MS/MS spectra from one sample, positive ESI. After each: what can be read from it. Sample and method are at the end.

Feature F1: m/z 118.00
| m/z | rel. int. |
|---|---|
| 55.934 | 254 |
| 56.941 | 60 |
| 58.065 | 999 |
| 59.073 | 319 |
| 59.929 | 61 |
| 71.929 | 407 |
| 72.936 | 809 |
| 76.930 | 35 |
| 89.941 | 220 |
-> Likely inorganic or metal-containing ion. Retention time: 11.6 min.

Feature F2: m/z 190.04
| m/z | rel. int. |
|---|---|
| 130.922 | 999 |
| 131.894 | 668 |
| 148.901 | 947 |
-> Likely inorganic or metal-containing ion. A better scan would help confirm this. Retention time: 11.6 min.

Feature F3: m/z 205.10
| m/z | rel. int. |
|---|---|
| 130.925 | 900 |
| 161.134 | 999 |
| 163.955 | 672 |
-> Likely inorganic or metal-containing ion. A better scan would help confirm this. Retention time: 11.6 min.

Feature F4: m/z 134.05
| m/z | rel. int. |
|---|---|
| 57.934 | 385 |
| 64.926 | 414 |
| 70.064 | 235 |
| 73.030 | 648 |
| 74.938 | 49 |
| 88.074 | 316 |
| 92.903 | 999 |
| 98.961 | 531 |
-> Likely inorganic or metal-containing ion. Retention time: 11.6 min.

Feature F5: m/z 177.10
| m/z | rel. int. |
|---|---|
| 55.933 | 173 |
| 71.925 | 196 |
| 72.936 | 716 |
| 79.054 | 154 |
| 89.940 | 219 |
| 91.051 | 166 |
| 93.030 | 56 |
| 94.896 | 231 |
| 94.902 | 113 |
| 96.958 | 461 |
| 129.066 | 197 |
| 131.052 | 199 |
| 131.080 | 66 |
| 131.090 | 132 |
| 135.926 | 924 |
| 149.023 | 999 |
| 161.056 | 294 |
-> Likely inorganic or metal-containing ion. A better scan would help confirm this. Retention time: 11.6 min.

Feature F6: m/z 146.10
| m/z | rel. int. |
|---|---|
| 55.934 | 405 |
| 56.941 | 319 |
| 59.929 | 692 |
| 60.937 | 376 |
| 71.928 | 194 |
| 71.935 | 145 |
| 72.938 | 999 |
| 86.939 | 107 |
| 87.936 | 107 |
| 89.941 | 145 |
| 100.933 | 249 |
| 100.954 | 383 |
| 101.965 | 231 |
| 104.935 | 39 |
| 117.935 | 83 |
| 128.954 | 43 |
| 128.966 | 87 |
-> Likely inorganic or metal-containing ion. Retention time: 11.6 min.

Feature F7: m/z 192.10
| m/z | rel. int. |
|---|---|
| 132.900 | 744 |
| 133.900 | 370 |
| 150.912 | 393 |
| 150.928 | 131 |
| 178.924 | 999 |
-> Likely inorganic or metal-containing ion. Retention time: 11.6 min.

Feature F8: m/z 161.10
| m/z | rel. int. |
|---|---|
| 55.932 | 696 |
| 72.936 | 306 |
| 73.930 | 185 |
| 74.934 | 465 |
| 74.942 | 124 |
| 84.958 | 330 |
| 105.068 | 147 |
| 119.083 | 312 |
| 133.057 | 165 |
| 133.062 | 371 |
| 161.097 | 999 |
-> Likely inorganic or metal-containing ion. A better scan would help confirm this. Retention time: 11.6 min.

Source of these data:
Species: Mus musculus
Instrument: ABI Sciex 5600 TripleTOF
Preparation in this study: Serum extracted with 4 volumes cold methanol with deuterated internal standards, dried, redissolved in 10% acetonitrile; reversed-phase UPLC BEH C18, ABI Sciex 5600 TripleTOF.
Treatment: none (chow diet)
Genotype: Ahr heterozygous (Ahr+/-)
Material: serum
Run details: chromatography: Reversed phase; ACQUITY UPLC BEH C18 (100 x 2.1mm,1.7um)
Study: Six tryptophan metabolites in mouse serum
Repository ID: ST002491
